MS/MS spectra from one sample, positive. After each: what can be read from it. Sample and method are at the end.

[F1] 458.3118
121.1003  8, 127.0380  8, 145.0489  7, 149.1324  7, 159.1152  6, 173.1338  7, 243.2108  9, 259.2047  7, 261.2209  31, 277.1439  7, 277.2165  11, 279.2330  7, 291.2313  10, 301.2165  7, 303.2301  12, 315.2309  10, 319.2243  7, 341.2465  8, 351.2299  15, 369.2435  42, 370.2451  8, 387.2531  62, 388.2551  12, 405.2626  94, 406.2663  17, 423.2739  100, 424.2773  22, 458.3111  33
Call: C24H44NO7+; most likely C24H40O7 as [M+NH4]+. No structure assigned. Estimated probability 0.82. RT = 359 s.
Peak assignments: 127.0380 C6H7O3+ | 145.0489 C6H9O4+ | 243.2108 C18H27+ | 261.2209 C18H29O+ | 277.2165 C18H29O2+ | 291.2313 C19H31O2+ | 315.2309 C21H31O2+ | 341.2465 C23H33O2+ | 387.2531 C24H35O4+ loss of H9NO3 | 405.2626 C24H37O5+ loss of 2 H2O + NH3 | 423.2739 C24H39O6+ loss of H2O + NH3 | 458.3111 C24H44NO7+ precursor

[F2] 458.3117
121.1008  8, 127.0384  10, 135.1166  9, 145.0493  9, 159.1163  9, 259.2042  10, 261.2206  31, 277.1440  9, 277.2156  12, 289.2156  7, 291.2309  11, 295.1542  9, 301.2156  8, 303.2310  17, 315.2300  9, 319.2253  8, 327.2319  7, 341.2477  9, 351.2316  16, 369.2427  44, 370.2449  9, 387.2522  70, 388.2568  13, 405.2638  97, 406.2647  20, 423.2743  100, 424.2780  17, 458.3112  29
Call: C24H44NO7+; most likely C24H40O7 as [M+NH4]+. No structure assigned. Estimated probability 0.82. RT = 359 s.
Peak assignments: 127.0384 C6H7O3+ | 145.0493 C6H9O4+ | 159.1163 C12H15+ | 261.2206 C18H29O+ | 277.2156 C18H29O2+ | 291.2309 C19H31O2+ | 315.2300 C21H31O2+ | 327.2319 C22H31O2+ | 341.2477 C23H33O2+ | 369.2427 C24H33O3+ loss of H11NO4 | 387.2522 C24H35O4+ loss of H9NO3 | 405.2638 C24H37O5+ loss of 2 H2O + NH3 | 423.2743 C24H39O6+ loss of H2O + NH3 | 458.3112 C24H44NO7+ precursor

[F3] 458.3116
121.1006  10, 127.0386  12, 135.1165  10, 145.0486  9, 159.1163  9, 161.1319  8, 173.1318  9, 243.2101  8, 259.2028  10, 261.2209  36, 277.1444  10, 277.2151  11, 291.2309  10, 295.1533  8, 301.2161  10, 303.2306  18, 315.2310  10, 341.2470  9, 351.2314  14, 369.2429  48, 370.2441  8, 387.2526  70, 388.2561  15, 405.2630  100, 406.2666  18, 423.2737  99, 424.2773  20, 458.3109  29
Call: C24H44NO7+; most likely C24H40O7 as [M+NH4]+. No structure assigned. Estimated probability 0.82. RT = 358 s.
Peak assignments: 127.0386 C6H7O3+ | 145.0486 C6H9O4+ | 159.1163 C12H15+ | 243.2101 C18H27+ | 261.2209 C18H29O+ | 277.2151 C18H29O2+ | 291.2309 C19H31O2+ | 315.2310 C21H31O2+ | 341.2470 C23H33O2+ | 387.2526 C24H35O4+ loss of H9NO3 | 405.2630 C24H37O5+ loss of 2 H2O + NH3 | 423.2737 C24H39O6+ loss of H2O + NH3 | 458.3109 C24H44NO7+ precursor

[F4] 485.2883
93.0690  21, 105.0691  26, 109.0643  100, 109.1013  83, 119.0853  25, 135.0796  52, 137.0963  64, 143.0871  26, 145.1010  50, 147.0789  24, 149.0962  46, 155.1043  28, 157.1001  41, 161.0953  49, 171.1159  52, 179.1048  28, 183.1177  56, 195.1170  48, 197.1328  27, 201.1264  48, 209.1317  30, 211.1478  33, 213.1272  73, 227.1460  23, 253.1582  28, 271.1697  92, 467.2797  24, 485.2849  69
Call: Low-mass fragments fit 171.1159 C13H15+, 157.1001 C12H13+, 149.0962 C10H13O+, 145.1010 C11H13+, 137.0963 C9H13O+, 119.0853 C9H11+, 109.1013 C8H13+, 109.0643 C7H9O+, 105.0691 C8H9+, 93.0690 C7H9+. No formula scored well. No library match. RT = 353 s

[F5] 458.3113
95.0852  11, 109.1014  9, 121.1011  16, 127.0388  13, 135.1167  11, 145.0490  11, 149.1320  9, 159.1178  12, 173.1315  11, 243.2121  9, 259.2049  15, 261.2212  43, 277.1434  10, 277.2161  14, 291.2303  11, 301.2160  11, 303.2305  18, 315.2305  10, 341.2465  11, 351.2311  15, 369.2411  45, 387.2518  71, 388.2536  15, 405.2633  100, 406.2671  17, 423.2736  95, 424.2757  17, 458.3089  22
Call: C24H44NO7+; most likely C24H40O7 as [M+NH4]+. No structure assigned. Estimated probability 0.82. RT = 354 s.
Peak assignments: 95.0852 C7H11+ | 109.1014 C8H13+ | 127.0388 C6H7O3+ | 145.0490 C6H9O4+ | 261.2212 C18H29O+ | 277.2161 C18H29O2+ | 291.2303 C19H31O2+ | 315.2305 C21H31O2+ | 341.2465 C23H33O2+ | 369.2411 C24H33O3+ loss of H11NO4 | 387.2518 C24H35O4+ loss of H9NO3 | 405.2633 C24H37O5+ loss of 2 H2O + NH3 | 423.2736 C24H39O6+ loss of H2O + NH3 | 458.3089 C24H44NO7+ precursor

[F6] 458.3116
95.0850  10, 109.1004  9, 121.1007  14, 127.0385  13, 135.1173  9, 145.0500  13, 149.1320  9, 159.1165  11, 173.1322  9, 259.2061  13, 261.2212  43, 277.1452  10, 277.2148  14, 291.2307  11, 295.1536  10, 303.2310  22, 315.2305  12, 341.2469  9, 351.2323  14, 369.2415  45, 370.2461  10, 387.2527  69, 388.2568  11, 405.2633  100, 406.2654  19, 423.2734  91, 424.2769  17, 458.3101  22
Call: C24H44NO7+; most likely C24H40O7 as [M+NH4]+. No structure assigned. Estimated probability 0.82. RT = 358 s.
Peak assignments: 95.0850 C7H11+ | 109.1004 C8H13+ | 127.0385 C6H7O3+ | 145.0500 C6H9O4+ | 159.1165 C12H15+ | 261.2212 C18H29O+ | 277.2148 C18H29O2+ | 291.2307 C19H31O2+ | 315.2305 C21H31O2+ | 341.2469 C23H33O2+ | 369.2415 C24H33O3+ loss of H11NO4 | 387.2527 C24H35O4+ loss of H9NO3 | 405.2633 C24H37O5+ loss of 2 H2O + NH3 | 423.2734 C24H39O6+ loss of H2O + NH3 | 458.3101 C24H44NO7+ precursor

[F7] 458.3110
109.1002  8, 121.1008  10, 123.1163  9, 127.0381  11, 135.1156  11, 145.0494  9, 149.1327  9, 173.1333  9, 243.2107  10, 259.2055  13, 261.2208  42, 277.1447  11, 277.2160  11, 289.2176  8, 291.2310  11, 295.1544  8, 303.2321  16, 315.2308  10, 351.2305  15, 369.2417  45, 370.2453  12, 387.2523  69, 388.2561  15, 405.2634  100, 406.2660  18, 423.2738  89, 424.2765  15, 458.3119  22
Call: C24H44NO7+; most likely C24H40O7 as [M+NH4]+. No structure assigned. Estimated probability 0.82. RT = 352 s.
Peak assignments: 109.1002 C8H13+ | 127.0381 C6H7O3+ | 145.0494 C6H9O4+ | 243.2107 C18H27+ | 261.2208 C18H29O+ | 277.2160 C18H29O2+ | 291.2310 C19H31O2+ | 315.2308 C21H31O2+ | 369.2417 C24H33O3+ loss of H11NO4 | 387.2523 C24H35O4+ loss of H9NO3 | 405.2634 C24H37O5+ loss of 2 H2O + NH3 | 423.2738 C24H39O6+ loss of H2O + NH3 | 458.3119 C24H44NO7+ precursor

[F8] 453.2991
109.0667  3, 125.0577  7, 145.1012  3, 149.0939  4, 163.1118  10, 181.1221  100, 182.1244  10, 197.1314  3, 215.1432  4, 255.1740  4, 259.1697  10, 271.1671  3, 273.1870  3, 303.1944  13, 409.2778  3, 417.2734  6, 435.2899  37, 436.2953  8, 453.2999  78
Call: Ion formula probably C29H41O4+. Estimated probability 0.58. RT = 350 s.
Peak assignments: 163.1118 C11H15O+ | 181.1221 C11H17O2+ | 255.1740 C18H23O+ | 303.1944 C19H27O3+ | 435.2899 C29H39O3+ loss of H2O | 453.2999 C29H41O4+ precursor

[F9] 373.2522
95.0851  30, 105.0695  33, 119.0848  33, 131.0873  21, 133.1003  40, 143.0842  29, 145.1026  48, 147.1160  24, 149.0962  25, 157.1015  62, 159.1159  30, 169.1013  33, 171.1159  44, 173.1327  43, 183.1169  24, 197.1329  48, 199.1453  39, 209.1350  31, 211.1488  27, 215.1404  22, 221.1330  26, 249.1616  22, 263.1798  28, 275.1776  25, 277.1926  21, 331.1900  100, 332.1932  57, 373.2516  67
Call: Low-mass fragments fit 171.1159 C13H15+, 169.1013 C13H13+, 159.1159 C12H15+, 149.0962 C10H13O+, 119.0848 C9H11+, 105.0695 C8H9+, 95.0851 C7H11+. No formula scored well. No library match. RT = 357 s

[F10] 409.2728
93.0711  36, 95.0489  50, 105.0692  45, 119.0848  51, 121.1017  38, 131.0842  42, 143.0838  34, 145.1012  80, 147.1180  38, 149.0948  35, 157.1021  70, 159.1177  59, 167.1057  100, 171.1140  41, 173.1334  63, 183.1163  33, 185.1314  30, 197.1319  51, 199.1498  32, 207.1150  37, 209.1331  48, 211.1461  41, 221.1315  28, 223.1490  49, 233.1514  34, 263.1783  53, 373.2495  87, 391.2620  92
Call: The ion is C27H37O3+. This scan alone may not settle the call. Estimated probability 0.95. RT = 356 s.
Peak assignments: 95.0489 C6H7O+ | 105.0692 C8H9+ | 119.0848 C9H11+ | 131.0842 C10H11+ | 145.1012 C11H13+ | 149.0948 C10H13O+ | 167.1057 C10H15O2+ | 183.1163 C14H15+ | 185.1314 C14H17+ | 197.1319 C15H17+ | 221.1315 C17H17+ | 263.1783 C20H23+ | 373.2495 C27H33O+ loss of 2 H2O | 391.2620 C27H35O2+ loss of H2O

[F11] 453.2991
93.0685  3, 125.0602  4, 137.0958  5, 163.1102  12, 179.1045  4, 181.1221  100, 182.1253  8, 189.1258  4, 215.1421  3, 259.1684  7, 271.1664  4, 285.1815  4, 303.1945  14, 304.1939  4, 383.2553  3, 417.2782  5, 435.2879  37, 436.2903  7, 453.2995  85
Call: Ion formula probably C29H41O4+. Estimated probability 0.58. RT = 344 s.
Peak assignments: 137.0958 C9H13O+ | 163.1102 C11H15O+ | 181.1221 C11H17O2+ | 259.1684 C17H23O2+ | 303.1945 C19H27O3+ | 417.2782 C29H37O2+ loss of 2 H2O | 435.2879 C29H39O3+ loss of H2O | 453.2995 C29H41O4+ precursor

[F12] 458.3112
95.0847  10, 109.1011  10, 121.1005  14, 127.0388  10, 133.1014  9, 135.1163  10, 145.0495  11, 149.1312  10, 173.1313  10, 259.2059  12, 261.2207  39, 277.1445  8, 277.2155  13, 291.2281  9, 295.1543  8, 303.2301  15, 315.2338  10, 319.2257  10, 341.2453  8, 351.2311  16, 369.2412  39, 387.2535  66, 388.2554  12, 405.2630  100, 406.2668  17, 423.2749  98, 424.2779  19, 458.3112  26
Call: C24H44NO7+; most likely C24H40O7 as [M+NH4]+. No structure assigned. RT = 349 s

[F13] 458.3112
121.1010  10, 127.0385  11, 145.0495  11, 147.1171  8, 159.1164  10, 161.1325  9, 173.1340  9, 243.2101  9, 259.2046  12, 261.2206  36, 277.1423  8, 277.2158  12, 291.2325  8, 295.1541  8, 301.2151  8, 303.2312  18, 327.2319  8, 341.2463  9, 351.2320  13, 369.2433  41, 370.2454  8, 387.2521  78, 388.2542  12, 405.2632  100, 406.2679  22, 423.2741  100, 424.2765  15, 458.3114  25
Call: C24H44NO7+; most likely C24H40O7 as [M+NH4]+. No structure assigned. Estimated probability 0.82. RT = 351 s.
Peak assignments: 127.0385 C6H7O3+ | 145.0495 C6H9O4+ | 159.1164 C12H15+ | 243.2101 C18H27+ | 261.2206 C18H29O+ | 277.2158 C18H29O2+ | 327.2319 C22H31O2+ | 341.2463 C23H33O2+ | 387.2521 C24H35O4+ loss of H9NO3 | 405.2632 C24H37O5+ loss of 2 H2O + NH3 | 423.2741 C24H39O6+ loss of H2O + NH3 | 458.3114 C24H44NO7+ precursor

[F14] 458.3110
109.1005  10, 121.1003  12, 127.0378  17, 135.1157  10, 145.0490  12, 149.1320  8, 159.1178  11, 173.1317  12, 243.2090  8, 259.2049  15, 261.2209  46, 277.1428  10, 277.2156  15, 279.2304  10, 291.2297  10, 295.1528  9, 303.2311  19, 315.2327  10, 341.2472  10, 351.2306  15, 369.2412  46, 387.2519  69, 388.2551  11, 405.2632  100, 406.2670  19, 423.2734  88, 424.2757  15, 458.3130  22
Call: C24H44NO7+; most likely C24H40O7 as [M+NH4]+. No structure assigned. Estimated probability 0.82. RT = 355 s.
Peak assignments: 109.1005 C8H13+ | 127.0378 C6H7O3+ | 145.0490 C6H9O4+ | 243.2090 C18H27+ | 261.2209 C18H29O+ | 277.2156 C18H29O2+ | 279.2304 C18H31O2+ | 291.2297 C19H31O2+ | 341.2472 C23H33O2+ | 369.2412 C24H33O3+ loss of H11NO4 | 387.2519 C24H35O4+ loss of H9NO3 | 405.2632 C24H37O5+ loss of 2 H2O + NH3 | 423.2734 C24H39O6+ loss of H2O + NH3 | 458.3130 C24H44NO7+ precursor

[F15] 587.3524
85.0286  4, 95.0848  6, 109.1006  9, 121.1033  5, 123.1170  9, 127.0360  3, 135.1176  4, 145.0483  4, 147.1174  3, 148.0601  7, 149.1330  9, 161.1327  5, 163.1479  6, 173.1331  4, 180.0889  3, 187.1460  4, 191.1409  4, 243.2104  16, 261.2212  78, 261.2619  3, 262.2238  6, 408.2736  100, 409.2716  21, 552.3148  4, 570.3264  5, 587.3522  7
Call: Ion formula probably C29H51N2O10+. Estimated probability 0.58. RT = 354 s.
Peak assignments: 85.0286 C4H5O2+ | 95.0848 C7H11+ | 109.1006 C8H13+ | 148.0601 C5H10NO4+ | 163.1479 C12H19+ | 243.2104 C18H27+ | 261.2212 C18H29O+ | 408.2736 C23H38NO5+ | 409.2716 C27H37O3+ | 570.3264 C29H48NO10+ loss of NH3 | 587.3522 C29H51N2O10+ precursor

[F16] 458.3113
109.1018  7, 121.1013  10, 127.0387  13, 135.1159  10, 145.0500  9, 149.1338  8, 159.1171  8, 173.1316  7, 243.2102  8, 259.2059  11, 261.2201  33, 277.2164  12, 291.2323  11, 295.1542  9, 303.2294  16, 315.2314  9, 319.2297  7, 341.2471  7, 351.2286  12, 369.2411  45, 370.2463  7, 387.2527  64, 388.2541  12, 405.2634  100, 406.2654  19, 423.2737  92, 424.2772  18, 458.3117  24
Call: C24H44NO7+; most likely C24H40O7 as [M+NH4]+. No structure assigned. Estimated probability 0.82. RT = 351 s.
Peak assignments: 127.0387 C6H7O3+ | 145.0500 C6H9O4+ | 159.1171 C12H15+ | 243.2102 C18H27+ | 261.2201 C18H29O+ | 277.2164 C18H29O2+ | 315.2314 C21H31O2+ | 341.2471 C23H33O2+ | 369.2411 C24H33O3+ loss of H11NO4 | 387.2527 C24H35O4+ loss of H9NO3 | 405.2634 C24H37O5+ loss of 2 H2O + NH3 | 423.2737 C24H39O6+ loss of H2O + NH3 | 458.3117 C24H44NO7+ precursor

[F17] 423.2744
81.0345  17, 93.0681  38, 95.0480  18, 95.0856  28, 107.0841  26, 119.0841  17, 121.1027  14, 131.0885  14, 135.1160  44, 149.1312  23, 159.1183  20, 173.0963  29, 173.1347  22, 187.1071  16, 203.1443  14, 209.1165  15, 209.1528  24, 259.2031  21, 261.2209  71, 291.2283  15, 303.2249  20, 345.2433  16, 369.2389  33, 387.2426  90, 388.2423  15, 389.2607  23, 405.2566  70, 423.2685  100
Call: Precursor loses C6H10O5 to 261.2209. Low-mass fragments fit 95.0856 C7H11+. No formula scored well. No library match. RT = 357 s

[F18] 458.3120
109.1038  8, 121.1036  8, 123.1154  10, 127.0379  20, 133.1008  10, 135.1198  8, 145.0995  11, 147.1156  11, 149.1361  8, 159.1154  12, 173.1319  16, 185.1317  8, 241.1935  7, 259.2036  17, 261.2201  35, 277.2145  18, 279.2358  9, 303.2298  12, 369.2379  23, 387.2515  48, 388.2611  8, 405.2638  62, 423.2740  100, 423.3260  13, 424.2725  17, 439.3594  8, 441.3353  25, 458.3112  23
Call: C24H44NO7+; most likely C24H40O7 as [M+NH4]+. No structure assigned. Estimated probability 0.79. RT = 348 s.
Peak assignments: 127.0379 C6H7O3+ | 159.1154 C12H15+ | 185.1317 C14H17+ | 241.1935 C18H25+ | 261.2201 C18H29O+ | 277.2145 C18H29O2+ | 387.2515 C24H35O4+ loss of H9NO3 | 405.2638 C24H37O5+ loss of 2 H2O + NH3 | 423.2740 C24H39O6+ loss of H2O + NH3 | 458.3112 C24H44NO7+ precursor

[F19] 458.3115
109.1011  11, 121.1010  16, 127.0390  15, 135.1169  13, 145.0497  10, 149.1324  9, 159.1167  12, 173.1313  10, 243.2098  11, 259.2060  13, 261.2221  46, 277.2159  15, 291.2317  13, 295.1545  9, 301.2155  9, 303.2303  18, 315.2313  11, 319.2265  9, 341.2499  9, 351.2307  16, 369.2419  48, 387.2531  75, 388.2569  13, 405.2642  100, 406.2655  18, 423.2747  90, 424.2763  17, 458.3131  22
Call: C24H44NO7+; most likely C24H40O7 as [M+NH4]+. No structure assigned. RT = 357 s

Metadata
Source given for the study: eudicotyledons
Acquired on: Maxis II q-TOF
Study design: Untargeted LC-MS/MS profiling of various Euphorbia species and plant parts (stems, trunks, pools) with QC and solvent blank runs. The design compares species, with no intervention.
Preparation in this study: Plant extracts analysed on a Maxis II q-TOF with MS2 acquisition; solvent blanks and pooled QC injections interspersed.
Data set: Various plant parts
